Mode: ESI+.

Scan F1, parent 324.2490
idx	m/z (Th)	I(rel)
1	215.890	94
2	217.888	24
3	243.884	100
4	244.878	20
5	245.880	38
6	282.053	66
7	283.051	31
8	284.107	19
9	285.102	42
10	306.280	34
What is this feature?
Not annotated. It comes off at 500 s.

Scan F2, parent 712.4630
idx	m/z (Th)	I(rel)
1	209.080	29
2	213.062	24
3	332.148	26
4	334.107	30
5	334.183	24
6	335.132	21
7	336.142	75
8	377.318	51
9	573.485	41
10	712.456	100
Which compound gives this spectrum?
Unassigned. It comes off at 493 s.

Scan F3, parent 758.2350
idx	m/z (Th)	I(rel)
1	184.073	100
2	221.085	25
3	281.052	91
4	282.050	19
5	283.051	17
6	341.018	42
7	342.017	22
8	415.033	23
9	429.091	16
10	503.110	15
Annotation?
Likely siloxane background ion. A better scan would help confirm this. It comes off at 491 s.

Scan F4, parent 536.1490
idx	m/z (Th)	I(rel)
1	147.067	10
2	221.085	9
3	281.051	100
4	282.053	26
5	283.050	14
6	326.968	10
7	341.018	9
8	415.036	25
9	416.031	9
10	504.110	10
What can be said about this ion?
Likely siloxane background ion. It comes off at 502 s.

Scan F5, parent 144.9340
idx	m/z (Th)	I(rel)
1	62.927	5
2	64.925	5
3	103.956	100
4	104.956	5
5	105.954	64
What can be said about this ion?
Likely inorganic or metal-containing ion. It comes off at 499 s.

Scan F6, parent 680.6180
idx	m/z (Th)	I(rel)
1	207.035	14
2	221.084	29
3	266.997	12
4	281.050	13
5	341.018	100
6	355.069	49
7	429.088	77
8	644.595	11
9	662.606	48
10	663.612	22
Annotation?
Mass differences fit H2O to 662.606, 2 H2O to 644.595. It comes off at 482 s.

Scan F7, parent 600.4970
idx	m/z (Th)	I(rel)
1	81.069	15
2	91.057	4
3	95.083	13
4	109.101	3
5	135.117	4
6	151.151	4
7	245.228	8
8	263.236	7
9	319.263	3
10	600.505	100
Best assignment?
By mass alone: 135.117 C10H15+, 109.101 C8H13+. It comes off at 476 s.

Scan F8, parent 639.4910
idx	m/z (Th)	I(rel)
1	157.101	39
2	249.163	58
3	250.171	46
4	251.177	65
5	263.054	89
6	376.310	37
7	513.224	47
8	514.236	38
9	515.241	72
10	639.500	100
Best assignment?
By mass alone: 157.101 C12H13+. It comes off at 493 s.

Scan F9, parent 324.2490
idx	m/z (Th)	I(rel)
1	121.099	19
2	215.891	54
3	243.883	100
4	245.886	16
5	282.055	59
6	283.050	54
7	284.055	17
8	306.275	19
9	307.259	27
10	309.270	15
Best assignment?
No annotation. It comes off at 498 s.

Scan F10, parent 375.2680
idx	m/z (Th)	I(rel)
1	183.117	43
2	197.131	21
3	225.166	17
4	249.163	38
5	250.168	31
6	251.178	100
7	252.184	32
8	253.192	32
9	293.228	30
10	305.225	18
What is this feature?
Formula candidates: C20H40O4P+, score 0.09. It comes off at 482 s.

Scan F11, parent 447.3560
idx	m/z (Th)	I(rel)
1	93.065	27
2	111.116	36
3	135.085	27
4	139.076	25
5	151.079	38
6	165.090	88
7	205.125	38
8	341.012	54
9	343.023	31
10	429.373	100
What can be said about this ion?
Unknown. It comes off at 480 s.

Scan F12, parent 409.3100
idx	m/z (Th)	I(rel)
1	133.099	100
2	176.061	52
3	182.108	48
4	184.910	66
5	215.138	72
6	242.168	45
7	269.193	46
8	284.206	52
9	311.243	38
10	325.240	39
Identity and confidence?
Ion formula probably C28H41O2+. This spectrum alone may not be enough to confirm it. It comes off at 500 s.

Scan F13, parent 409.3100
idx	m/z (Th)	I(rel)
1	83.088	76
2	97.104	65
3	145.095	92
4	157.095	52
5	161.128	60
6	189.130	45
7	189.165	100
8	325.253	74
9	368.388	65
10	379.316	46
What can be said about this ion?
Unassigned. It comes off at 498 s.

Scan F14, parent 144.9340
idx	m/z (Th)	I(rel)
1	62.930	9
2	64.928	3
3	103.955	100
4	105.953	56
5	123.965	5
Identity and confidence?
Likely inorganic or metal-containing ion. It comes off at 500 s.

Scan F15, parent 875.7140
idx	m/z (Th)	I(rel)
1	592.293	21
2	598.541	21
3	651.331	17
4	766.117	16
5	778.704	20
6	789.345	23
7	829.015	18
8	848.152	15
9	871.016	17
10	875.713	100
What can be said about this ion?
Ion formula probably C57H95O6+. A better scan would help confirm this. Much of the strong signal is not assigned to this ion. It comes off at 507 s.

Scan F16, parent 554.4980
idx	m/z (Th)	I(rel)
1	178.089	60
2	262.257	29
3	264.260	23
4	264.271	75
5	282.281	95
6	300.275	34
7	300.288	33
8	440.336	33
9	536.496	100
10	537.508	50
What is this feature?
Unknown. It comes off at 501 s.

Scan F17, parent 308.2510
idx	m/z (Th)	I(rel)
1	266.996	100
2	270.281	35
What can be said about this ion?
Likely siloxane background ion. A better scan would help confirm this. It comes off at 498 s.

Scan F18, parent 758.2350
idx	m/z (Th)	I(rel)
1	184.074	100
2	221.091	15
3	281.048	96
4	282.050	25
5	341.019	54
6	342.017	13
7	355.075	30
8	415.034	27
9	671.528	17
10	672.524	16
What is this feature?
Likely siloxane background ion. A better scan would help confirm this. It comes off at 494 s.

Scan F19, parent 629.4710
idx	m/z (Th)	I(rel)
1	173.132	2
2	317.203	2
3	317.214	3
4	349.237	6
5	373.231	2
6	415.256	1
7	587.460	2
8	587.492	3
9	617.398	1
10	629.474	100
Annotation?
Mass differences fit C2H2O to 587.460. By mass alone: 173.132 C13H17+. It comes off at 489 s.

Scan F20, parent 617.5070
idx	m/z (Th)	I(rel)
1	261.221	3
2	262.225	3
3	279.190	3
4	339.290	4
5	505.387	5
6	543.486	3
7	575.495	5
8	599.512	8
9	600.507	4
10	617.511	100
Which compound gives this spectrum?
Mass differences fit C2H2O to 575.495. It comes off at 482 s.

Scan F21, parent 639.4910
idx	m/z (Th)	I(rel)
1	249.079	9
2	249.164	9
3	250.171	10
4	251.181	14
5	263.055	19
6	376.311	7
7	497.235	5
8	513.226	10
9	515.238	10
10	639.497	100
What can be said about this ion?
Unknown. It comes off at 491 s.

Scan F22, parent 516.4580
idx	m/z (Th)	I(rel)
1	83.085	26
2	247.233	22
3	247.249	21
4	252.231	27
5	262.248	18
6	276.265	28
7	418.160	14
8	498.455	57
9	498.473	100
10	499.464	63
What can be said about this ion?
By mass alone: 83.085 C6H11+. It comes off at 486 s.

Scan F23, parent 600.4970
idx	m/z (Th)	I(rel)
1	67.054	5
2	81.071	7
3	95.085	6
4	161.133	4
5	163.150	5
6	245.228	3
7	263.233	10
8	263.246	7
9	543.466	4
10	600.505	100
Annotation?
By mass alone: 161.133 C12H17+, 95.085 C7H11+, 67.054 C5H7+. It comes off at 477 s.

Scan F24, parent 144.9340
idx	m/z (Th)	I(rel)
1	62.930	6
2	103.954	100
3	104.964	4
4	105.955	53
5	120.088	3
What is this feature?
Likely inorganic or metal-containing ion. It comes off at 498 s.

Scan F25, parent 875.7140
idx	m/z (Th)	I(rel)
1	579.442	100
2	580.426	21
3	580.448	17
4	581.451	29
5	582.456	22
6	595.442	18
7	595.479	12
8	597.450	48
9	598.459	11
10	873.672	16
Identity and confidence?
Ion formula probably C57H95O6+. It comes off at 505 s.
Annotated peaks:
  598.459 C38H62O5+•
  597.450 C38H61O5+
  579.442 C38H59O4+

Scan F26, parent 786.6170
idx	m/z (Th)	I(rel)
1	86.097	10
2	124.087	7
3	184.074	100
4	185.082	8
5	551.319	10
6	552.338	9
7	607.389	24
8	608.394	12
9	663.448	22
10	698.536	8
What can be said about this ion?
By mass alone: 124.087 C6H10N3+, 86.097 C5H12N+. It comes off at 479 s.

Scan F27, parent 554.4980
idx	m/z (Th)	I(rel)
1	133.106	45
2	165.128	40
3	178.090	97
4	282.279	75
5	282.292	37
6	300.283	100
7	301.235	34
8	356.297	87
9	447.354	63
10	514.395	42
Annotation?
By mass alone: 165.128 C11H17O+. Formula candidates: C34H68NO2S+, score 0.29. It comes off at 502 s.

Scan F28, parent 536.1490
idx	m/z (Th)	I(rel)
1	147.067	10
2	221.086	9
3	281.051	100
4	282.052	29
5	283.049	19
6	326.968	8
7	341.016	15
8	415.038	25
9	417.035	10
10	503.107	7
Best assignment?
Likely siloxane background ion. It comes off at 501 s.

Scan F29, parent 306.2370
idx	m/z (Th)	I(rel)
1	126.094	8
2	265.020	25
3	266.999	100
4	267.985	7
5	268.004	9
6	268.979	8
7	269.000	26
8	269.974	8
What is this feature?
Likely siloxane background ion. It comes off at 495 s.

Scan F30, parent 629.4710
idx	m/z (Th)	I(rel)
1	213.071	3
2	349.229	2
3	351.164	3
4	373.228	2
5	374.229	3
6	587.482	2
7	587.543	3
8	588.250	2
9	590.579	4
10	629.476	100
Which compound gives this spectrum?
Unassigned. It comes off at 490 s.

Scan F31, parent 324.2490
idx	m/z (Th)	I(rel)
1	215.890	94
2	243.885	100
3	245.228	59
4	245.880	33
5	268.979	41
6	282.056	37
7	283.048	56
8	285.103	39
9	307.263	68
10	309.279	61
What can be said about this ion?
No annotation. It comes off at 499 s.

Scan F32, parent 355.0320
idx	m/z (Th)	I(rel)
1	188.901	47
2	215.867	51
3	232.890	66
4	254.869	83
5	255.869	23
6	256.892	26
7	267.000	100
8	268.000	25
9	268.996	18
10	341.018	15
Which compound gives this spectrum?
Likely inorganic or metal-containing ion. It comes off at 506 s.

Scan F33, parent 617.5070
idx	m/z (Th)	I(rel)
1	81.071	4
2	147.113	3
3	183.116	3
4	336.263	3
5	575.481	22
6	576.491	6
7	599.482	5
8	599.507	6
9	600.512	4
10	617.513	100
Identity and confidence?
By mass alone: 147.113 C6H15N2O2+. It comes off at 483 s.

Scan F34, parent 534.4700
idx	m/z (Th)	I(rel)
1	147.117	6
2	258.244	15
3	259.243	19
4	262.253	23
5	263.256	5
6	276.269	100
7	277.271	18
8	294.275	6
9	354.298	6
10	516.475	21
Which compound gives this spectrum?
By mass alone: 147.117 C11H15+. Formula candidates: C37H60NO+, score 0.27. It comes off at 483 s.

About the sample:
Source: Lecanicillium psalliotae
MS platform: Xevo TQ MS
Study design: Pure cultures of the hyperparasitic fungus Lecanicillium psalliotae were grown on different solid substrates (oats, brown rice, white rice, coffee) to compare their metabolite profiles. Runs include blanks and a pooled QC.
Sample: medium: brown rice; strain: H35
Dataset: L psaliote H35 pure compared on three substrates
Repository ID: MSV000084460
